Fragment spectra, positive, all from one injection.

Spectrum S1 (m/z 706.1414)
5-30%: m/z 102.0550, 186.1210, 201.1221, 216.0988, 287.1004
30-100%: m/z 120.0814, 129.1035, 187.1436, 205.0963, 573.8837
Small ions: 102.0550 C4H8NO2+. No confident formula. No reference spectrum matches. RT = 397 s

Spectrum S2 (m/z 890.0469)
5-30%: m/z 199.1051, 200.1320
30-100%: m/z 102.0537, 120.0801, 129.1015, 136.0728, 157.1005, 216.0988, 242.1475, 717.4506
Small ions: 157.1005 C12H13+, 102.0537 C4H8NO2+. No confident formula. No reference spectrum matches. RT = 399 s

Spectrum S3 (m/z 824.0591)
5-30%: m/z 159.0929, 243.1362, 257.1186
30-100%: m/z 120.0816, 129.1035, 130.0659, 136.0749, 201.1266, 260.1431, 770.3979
Small ions: 130.0659 C9H8N+. Commonly read as 130.0659 (indole methylene), though other structures fit. No confident formula. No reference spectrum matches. RT = 399 s

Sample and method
Mass spectrometer: maXis
Study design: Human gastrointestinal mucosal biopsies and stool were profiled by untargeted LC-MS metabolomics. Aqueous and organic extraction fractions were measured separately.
Sample: method: aqueous extract, maXis; run type: blank
Dataset: Human dataset
